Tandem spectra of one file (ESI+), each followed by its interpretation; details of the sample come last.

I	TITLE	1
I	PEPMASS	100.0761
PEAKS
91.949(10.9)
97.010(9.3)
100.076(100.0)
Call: Best ion formula, uncertain: C5H10NO+. May be an in-source fragment. RT = 39 s

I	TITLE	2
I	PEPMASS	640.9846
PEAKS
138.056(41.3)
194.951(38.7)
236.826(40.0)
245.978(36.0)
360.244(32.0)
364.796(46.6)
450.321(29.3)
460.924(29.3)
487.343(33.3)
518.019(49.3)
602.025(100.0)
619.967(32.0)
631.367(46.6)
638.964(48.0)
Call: Precursor loses C6H12O6 to 460.924. Small ions: 138.056 C7H8NO2+. Formula: undetermined. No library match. RT = 75 s

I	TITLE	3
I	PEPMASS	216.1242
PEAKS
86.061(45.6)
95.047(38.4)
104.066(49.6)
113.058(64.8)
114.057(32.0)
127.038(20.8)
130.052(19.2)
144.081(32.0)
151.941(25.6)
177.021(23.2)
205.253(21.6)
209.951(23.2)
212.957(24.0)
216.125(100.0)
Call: Small ions: 144.081 C10H10N+, 86.061 C4H8NO+. Formula: undetermined. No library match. RT = 123 s

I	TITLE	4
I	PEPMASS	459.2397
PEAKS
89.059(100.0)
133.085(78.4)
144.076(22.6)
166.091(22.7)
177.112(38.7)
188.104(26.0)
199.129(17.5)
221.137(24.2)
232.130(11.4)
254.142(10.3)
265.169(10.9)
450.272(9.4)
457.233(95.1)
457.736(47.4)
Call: Best ion formula, uncertain: C26H35O7+. Another ion of the same compound would help confirm this. (p = 0.61). RT = 201 s

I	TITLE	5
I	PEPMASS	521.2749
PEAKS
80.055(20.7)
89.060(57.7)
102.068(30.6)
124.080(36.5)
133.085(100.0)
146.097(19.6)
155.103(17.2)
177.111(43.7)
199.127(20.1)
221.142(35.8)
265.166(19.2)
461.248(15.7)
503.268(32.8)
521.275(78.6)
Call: Small ions: 146.097 C10H12N+, 89.060 C4H9O2+. Often a marker: 89.060 (polyethylene glycol unit); isomers are possible. Formula: undetermined. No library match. RT = 230 s

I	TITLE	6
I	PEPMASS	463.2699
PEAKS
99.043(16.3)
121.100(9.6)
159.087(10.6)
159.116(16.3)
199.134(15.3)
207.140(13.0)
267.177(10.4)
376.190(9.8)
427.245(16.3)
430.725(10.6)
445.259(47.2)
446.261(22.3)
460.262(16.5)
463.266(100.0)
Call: Best ion formula, uncertain: C26H39O7+. This scan alone may not settle the call. RT = 240 s

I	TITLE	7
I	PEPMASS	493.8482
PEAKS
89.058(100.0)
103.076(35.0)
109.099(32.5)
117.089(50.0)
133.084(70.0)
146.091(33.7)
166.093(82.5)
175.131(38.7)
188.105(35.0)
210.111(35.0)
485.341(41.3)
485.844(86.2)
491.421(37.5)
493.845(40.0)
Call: Small ions: 103.076 C5H11O2+. Formula: undetermined. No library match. RT = 459 s

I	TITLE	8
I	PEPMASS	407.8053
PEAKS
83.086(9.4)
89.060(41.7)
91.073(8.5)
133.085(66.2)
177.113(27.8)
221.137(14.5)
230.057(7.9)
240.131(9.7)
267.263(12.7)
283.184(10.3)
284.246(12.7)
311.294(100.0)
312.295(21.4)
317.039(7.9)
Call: Small ions: 89.060 C4H9O2+, 83.086 C6H11+. Often a marker: 89.060 (polyethylene glycol unit); isomers are possible. Formula: undetermined. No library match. RT = 477 s

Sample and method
Organism: Homo sapiens
Mass spectrometer: maXis
Study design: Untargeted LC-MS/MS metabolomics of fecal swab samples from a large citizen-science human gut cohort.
Material: feces
Extract: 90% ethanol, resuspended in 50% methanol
Clinical group: healthy
Data set: AmericanGut3K dataset
Tags: Fecal
Repository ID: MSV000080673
